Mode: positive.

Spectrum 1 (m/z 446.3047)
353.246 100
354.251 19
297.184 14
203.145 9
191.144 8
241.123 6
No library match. Ranked ion formulas (unconfirmed): C22H44N3O4S+ 0.11. It comes off at 8.3 min.

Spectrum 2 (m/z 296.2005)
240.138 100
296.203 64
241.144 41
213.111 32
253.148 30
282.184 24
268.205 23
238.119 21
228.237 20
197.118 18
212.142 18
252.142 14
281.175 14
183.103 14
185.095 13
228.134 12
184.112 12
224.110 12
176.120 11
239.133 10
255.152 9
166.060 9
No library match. No confident formula. Precursor loses CO to 268.205, C4H8 to 240.138. It comes off at 8.4 min.

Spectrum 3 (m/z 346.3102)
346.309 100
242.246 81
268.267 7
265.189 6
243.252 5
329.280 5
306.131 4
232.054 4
Best ion formula, uncertain: C23H40NO+. (p = 0.82). It comes off at 8.6 min.
Candidates for C23H39NO [M+H]+, with the chance of each: N-(2-phenylethyl)pentadecanamide, CCCCCCCCCCCCCCC(=O)NCCc1ccccc1: 7%; none of these: 93%

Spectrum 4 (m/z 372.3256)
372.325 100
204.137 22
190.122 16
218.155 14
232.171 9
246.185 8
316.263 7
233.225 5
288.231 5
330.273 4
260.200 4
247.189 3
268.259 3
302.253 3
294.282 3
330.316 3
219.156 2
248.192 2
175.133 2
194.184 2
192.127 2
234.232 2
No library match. No confident formula. Precursor loses C2H2O to 330.316, C4H8 to 316.263. It comes off at 8.8 min.

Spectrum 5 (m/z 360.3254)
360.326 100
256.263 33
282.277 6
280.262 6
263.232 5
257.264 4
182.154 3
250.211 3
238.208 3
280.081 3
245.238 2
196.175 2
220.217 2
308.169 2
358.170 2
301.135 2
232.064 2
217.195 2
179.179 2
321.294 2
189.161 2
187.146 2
Best ion formula, uncertain: C24H42NO+. (p = 0.87). It comes off at 8.9 min.
Candidates for C24H41NO [M+H]+, with the chance of each: N-[(1R)-1-phenylethyl]hexadecanamide, CCCCCCCCCCCCCCCC(=O)NC(C)c1ccccc1: 9%; C16 0 N-Acyl 2-phenylethylamine, CCCCCCCCCCCCCCCC(=O)NCCc1ccccc1: 5%; none of these: 86%

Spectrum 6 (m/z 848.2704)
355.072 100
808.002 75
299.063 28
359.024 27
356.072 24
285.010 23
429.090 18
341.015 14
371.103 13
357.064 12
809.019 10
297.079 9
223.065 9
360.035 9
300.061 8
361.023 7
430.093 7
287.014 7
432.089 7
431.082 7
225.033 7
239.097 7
Likely siloxane background ion. (p = 0.95). It comes off at 9.4 min.

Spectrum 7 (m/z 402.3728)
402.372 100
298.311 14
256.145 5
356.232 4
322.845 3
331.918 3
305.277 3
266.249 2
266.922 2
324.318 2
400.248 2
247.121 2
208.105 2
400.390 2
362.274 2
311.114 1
Best ion formula, uncertain: C27H48NO+. It comes off at 9.6 min.

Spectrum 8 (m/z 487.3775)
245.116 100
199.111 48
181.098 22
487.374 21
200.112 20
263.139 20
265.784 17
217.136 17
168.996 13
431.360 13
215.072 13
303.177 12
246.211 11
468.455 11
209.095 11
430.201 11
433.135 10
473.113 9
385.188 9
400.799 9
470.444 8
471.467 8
Best ion formula, uncertain: C31H51O4+. It comes off at 10.0 min.

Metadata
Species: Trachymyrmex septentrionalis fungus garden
MS platform: maXis
Material: fungus garden
Extract: dichloromethane/methanol
Method: C18 reversed phase, ESI, maXis Q-TOF
Data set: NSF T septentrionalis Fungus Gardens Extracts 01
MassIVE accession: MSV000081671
